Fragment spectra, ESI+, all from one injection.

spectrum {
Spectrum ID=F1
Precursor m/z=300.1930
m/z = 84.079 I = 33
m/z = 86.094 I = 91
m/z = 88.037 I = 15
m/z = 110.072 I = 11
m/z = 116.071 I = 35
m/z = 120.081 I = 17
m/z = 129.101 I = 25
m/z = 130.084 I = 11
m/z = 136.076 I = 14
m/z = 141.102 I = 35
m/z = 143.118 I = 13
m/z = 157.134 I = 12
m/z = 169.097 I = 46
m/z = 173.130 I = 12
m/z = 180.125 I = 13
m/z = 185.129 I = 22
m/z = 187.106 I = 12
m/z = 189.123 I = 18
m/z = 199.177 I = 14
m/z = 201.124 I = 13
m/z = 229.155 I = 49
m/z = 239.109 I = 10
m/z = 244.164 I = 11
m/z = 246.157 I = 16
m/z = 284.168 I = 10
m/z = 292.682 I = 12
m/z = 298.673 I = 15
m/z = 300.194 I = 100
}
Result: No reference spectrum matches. No formula scored well. Small ions: 143.118 C7H15N2O+, 141.102 C7H13N2O+, 120.081 C8H10N+, 116.071 C5H10NO2+. Eluted at 2.1 min.

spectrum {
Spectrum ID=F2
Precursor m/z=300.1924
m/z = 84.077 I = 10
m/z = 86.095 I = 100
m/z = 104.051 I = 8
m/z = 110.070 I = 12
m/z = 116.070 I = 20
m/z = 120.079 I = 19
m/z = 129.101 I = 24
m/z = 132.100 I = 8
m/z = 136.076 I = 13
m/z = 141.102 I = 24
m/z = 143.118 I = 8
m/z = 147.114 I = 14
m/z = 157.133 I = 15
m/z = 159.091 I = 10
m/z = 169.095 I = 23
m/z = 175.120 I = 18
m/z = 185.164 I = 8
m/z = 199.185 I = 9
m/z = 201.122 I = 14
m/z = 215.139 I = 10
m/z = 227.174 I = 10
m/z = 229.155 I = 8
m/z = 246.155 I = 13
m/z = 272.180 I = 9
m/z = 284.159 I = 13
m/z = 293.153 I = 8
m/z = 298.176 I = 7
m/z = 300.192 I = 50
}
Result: The ion is C14H26N3O4+. This scan alone may not settle the call. Eluted at 2.1 min.

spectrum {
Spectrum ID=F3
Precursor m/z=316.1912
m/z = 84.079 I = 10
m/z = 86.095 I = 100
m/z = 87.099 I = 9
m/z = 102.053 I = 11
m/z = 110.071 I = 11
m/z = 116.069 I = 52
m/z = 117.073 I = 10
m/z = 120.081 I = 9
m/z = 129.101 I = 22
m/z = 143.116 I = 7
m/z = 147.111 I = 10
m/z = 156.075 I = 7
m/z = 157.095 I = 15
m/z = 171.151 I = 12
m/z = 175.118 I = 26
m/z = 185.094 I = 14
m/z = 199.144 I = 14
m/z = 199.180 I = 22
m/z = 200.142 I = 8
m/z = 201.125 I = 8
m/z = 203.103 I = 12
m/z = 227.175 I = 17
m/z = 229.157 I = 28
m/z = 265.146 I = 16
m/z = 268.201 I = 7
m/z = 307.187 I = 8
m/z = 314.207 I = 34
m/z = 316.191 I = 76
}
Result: Ion formula probably C19H26NO3+. This spectrum alone may not be enough to confirm it. Some main peaks are unassigned, so the spectrum may be mixed. Eluted at 2.0 min.

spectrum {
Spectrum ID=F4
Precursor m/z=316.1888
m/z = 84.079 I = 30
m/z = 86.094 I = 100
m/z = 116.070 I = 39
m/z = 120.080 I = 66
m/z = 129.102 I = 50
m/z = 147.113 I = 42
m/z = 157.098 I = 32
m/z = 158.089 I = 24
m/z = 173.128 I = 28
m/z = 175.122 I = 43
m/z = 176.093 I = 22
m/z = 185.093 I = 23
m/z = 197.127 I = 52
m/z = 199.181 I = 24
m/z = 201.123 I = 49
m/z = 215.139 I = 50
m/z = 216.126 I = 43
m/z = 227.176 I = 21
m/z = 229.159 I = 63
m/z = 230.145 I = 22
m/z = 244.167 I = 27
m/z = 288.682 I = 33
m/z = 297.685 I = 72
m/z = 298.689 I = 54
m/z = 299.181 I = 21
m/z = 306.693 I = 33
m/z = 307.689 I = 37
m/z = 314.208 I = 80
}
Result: Ion formula probably C14H26N3O5+. This scan alone may not settle the call. Eluted at 2.1 min.

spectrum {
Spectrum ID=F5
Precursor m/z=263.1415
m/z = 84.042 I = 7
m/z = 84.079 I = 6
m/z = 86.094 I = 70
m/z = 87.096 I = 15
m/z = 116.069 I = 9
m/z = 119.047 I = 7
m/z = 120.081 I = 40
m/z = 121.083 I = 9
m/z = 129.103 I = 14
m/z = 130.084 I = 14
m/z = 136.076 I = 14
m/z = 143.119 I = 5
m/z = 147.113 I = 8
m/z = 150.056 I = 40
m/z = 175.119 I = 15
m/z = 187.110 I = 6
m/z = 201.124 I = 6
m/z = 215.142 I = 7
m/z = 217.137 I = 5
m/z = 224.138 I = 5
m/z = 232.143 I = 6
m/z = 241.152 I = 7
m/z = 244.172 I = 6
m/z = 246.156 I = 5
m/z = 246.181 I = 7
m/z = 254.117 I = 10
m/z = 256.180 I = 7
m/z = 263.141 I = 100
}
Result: Ion formula probably C11H23N2O3S+. This scan alone may not settle the call. Eluted at 2.0 min.

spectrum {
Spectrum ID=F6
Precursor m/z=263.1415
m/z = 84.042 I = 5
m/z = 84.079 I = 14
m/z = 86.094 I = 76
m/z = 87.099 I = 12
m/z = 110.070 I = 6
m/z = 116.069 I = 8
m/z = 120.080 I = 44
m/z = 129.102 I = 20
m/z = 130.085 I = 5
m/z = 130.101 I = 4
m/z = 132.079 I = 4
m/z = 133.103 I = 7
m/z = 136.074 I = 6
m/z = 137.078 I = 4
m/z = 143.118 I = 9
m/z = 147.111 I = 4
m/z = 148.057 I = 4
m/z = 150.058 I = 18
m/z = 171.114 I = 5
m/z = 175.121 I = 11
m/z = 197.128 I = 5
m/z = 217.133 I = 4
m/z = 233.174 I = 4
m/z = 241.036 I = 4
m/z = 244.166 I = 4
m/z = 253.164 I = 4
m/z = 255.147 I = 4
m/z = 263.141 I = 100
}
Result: Ion formula probably C11H21N2O5+. The selected precursor is its M+2 isotope peak. Eluted at 2.0 min.

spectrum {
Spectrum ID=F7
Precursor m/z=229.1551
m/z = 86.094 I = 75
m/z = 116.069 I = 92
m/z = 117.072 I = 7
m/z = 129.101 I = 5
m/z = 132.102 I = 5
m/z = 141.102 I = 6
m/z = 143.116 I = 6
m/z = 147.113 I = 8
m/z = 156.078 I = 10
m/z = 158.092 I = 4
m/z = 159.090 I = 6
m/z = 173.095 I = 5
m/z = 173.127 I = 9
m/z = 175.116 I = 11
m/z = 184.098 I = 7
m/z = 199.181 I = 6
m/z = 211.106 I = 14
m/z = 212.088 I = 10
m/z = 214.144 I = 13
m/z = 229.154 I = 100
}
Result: The ion is C11H21N2O3+. This scan alone may not settle the call. Eluted at 2.0 min.

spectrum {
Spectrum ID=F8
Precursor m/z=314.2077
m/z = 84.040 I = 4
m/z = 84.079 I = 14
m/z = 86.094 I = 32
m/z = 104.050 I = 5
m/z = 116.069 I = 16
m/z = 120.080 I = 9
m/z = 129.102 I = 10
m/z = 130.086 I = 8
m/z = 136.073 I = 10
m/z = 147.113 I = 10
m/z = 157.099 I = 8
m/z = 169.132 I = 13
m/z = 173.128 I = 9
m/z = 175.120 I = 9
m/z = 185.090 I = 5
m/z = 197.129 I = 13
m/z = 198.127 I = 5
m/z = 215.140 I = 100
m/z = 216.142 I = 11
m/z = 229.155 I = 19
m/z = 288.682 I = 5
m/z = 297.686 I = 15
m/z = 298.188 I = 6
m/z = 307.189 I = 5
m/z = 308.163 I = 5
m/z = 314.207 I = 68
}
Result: Ion formula probably C15H28N3O4+. This scan alone may not settle the call. Eluted at 2.0 min.

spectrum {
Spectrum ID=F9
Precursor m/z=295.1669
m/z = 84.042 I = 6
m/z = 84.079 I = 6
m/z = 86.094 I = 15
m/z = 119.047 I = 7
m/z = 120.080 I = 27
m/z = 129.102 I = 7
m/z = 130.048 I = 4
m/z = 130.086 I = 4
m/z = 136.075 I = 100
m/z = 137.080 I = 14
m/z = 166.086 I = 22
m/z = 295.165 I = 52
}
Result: Ion C15H23N2O4+, likely [M+H]+ of C15H22N2O4; structure open. This scan alone may not settle the call. (p = 0.81). Eluted at 2.1 min.
Assigned peaks: 295.165 = C15H23N2O4+ (precursor); 166.086 = C9H12NO2+ loss of C6H11NO2; 136.075 = C8H10NO+ loss of C7H13NO3; 130.086 = C6H12NO2+ loss of C9H11NO2; 129.102 = C6H13N2O+ loss of C9H10O3; 120.080 = C8H10N+ loss of C7H13NO4

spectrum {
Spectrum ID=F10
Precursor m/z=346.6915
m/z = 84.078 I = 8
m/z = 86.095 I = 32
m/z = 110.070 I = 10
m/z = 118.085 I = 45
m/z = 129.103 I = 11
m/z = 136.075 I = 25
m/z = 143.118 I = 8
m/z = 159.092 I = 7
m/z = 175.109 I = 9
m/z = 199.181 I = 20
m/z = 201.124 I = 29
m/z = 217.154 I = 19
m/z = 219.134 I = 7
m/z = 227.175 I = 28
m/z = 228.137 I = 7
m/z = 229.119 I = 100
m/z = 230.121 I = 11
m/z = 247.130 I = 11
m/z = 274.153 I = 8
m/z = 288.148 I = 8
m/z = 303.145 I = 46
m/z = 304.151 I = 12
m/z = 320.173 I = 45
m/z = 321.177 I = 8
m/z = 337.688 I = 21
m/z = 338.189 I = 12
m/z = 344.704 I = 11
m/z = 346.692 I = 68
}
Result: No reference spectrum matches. No formula scored well. Small ions: 143.118 C7H15N2O+, 129.103 C6H13N2O+, 118.085 C5H12NO2+. Eluted at 2.1 min.

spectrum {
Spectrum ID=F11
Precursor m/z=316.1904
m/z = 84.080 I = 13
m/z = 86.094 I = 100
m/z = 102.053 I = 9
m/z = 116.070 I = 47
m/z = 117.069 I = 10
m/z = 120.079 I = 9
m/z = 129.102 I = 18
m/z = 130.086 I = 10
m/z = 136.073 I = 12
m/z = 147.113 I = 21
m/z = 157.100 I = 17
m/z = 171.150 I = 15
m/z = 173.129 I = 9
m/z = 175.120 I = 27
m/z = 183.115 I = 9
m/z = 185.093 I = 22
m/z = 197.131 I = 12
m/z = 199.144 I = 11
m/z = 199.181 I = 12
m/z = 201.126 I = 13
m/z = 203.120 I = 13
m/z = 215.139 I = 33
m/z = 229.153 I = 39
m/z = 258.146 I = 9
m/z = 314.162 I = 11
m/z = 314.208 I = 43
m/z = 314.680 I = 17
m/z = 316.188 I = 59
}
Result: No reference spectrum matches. No formula scored well. Small ions: 157.100 C12H13+, 130.086 C6H12NO2+, 116.070 C5H10NO2+, 84.080 C5H10N+. Eluted at 2.0 min.

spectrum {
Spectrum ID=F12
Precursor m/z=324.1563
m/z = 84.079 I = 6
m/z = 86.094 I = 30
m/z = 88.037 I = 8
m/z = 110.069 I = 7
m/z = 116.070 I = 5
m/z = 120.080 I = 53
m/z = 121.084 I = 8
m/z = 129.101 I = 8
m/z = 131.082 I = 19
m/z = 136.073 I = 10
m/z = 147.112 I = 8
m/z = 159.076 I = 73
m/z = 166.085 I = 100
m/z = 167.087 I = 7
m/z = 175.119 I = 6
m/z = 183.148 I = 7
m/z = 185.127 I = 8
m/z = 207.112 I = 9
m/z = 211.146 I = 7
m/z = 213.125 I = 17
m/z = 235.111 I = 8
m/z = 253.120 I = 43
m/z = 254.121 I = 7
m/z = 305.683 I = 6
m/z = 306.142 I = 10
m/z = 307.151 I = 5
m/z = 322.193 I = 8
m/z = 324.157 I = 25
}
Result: Likely Ala-Ser-Phe, CC(N)C(=O)NC(CO)C(=O)NC(Cc1ccccc1)C(=O)O or a close isomer (C15H21N3O5, [M+H]+). (p = 0.73). Eluted at 2.0 min.
Assigned peaks: 324.157 = C15H22N3O5+ (precursor); 253.120 = C15H15N3O+•; 213.125 = C13H15N3+•; 207.112 = C11H15N2O2+ loss of C4H7NO3; 185.127 = C9H17N2O2+ loss of C6H5NO3; 183.148 = C10H19N2O+ loss of C5H3NO4; 166.085 = C9H12NO2+ loss of C6H10N2O3; 159.076 = C6H11N2O3+ loss of C9H11NO2; 147.112 = C6H15N2O2+ loss of C9H7NO3; 131.082 = C5H11N2O2+ loss of C10H11NO3; 129.101 = C6H13N2O+ loss of C9H9NO4; 120.080 = C8H10N+; 116.070 = C5H10NO2+
Ranked candidates for C15H21N3O5 [M+H]+: Ala-Ser-Phe, CC(N)C(=O)NC(CO)C(=O)NC(Cc1ccccc1)C(=O)O, p=0.73; something else, p=0.27

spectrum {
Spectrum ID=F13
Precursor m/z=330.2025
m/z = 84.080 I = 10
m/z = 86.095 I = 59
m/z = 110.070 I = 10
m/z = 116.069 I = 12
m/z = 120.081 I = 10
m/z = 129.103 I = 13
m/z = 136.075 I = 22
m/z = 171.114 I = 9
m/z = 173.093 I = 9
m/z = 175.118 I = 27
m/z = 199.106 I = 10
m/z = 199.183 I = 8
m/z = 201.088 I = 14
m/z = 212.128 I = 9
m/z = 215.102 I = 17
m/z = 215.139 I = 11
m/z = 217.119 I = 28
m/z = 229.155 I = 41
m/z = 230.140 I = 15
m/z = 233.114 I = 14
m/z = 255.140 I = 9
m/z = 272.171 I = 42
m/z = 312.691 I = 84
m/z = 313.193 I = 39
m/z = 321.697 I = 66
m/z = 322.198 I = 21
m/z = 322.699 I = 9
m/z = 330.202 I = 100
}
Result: Ion formula probably C15H28N3O5+. This scan alone may not settle the call. Eluted at 2.0 min.

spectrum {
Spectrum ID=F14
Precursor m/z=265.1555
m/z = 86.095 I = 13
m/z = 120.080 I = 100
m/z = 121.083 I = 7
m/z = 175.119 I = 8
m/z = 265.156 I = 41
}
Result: Ion C14H21N2O3+, likely [M+H]+ of C14H20N2O3; structure open. Class: Carboxylic acids and derivatives. This scan alone may not settle the call. (p = 0.89). Eluted at 2.1 min.
Assigned peaks: 265.156 = C14H21N2O3+ (precursor); 120.080 = C8H10N+ loss of C6H11NO3
Ranked candidates for C14H20N2O3 [M+H]+: 2-(5-aminopentanoylamino)-3-phenylpropanoic acid, NCCCCC(=O)NC(Cc1ccccc1)C(=O)O, p=0.31; 2-(4-aminopentanoylamino)-3-phenylpropanoic acid, CC(N)CCC(=O)NC(Cc1ccccc1)C(=O)O, p=0.06; Valylphenylalanine, CC(C)C(N)C(=O)NC(Cc1ccccc1)C(=O)O, p=0.03; something else, p=0.60

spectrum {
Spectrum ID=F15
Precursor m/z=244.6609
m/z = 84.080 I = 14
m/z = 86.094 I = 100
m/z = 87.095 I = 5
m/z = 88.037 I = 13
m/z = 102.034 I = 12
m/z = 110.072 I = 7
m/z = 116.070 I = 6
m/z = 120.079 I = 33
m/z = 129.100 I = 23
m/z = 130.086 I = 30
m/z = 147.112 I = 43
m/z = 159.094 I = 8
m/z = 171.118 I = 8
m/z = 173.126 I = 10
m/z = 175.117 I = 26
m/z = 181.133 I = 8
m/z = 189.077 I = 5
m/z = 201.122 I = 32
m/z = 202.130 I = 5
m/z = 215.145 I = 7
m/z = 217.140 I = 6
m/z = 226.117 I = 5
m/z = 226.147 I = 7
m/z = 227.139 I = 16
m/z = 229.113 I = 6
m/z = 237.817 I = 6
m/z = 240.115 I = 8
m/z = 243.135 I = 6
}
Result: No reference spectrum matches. No formula scored well. Eluted at 2.1 min.

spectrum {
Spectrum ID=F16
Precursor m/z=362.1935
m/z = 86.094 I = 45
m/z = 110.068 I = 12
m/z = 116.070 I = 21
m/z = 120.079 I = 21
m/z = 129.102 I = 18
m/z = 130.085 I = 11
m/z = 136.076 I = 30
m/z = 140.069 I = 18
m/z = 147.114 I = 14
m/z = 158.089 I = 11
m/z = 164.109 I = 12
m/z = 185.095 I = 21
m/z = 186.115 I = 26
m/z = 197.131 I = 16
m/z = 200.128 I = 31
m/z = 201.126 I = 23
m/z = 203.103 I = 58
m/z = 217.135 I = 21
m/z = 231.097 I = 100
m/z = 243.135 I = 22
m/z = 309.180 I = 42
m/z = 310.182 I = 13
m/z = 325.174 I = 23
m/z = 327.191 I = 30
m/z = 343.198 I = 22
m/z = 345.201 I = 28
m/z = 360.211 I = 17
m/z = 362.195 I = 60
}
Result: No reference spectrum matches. No formula scored well. Small ions: 136.076 C8H10NO+, 129.102 C6H13N2O+, 116.070 C5H10NO2+. Eluted at 2.0 min.

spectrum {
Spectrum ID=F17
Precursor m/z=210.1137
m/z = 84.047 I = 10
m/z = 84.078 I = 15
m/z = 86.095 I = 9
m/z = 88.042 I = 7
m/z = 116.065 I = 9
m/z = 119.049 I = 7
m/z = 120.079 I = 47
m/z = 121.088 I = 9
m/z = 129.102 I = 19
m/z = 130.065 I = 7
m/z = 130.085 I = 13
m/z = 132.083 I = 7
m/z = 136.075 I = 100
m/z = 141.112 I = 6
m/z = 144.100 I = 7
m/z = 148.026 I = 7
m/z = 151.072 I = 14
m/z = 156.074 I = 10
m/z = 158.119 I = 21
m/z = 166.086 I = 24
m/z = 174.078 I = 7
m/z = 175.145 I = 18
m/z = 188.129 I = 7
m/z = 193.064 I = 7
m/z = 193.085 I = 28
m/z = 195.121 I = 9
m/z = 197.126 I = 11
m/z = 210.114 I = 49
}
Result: Ion formula probably C11H16NO3+. (p = 0.84). Eluted at 2.1 min.
Assigned peaks: 210.114 = C11H16NO3+ (precursor); 193.085 = C11H13O3+ loss of NH3; 166.086 = C9H12NO2+ loss of C2H4O; 136.075 = C8H10NO+ loss of C3H6O2; 130.085 = C6H12NO2+ loss of C5H4O; 130.065 = C9H8N+ loss of C2H8O3; 119.049 = C8H7O+ loss of C3H9NO2
Ranked candidates for C11H15NO3 [M+H]+: Tyrosine ethyl ester, CCOC(=O)C(N)Cc1ccc(O)cc1, p=0.26; something else, p=0.74

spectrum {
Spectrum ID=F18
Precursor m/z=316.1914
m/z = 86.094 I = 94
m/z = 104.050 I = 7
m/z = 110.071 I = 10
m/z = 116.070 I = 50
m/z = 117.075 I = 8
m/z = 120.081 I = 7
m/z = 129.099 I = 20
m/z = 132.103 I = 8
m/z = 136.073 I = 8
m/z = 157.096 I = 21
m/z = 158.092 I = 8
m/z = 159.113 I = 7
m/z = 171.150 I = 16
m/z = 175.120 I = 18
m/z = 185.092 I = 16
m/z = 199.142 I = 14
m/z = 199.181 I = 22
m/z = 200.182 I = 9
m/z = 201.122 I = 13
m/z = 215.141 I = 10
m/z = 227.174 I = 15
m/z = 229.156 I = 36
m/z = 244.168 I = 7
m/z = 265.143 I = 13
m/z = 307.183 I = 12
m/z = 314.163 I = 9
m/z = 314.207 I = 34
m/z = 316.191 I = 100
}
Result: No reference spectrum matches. No formula scored well. Small ions: 171.150 C9H19N2O+, 120.081 C8H10N+, 116.070 C5H10NO2+, 110.071 C5H8N3+. Eluted at 2.0 min.

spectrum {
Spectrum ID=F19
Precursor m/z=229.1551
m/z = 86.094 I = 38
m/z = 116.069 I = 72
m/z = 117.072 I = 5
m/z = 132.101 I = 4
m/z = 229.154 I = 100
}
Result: Ion C11H21N2O3+, likely [M+H]+ of C11H20N2O3; structure open. Class: Carboxylic acids and derivatives. This scan alone may not settle the call. (p = 0.81). Eluted at 2.0 min.
Assigned peaks: 229.154 = C11H21N2O3+ (precursor); 132.101 = C6H14NO2+ loss of C5H7NO; 116.069 = C5H10NO2+ loss of C6H11NO

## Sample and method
Organism: Mus musculus
Instrument: maXis
Preparation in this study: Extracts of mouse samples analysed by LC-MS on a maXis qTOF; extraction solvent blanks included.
Genotype: Iga knockout
Model: MUP-uPA
Study: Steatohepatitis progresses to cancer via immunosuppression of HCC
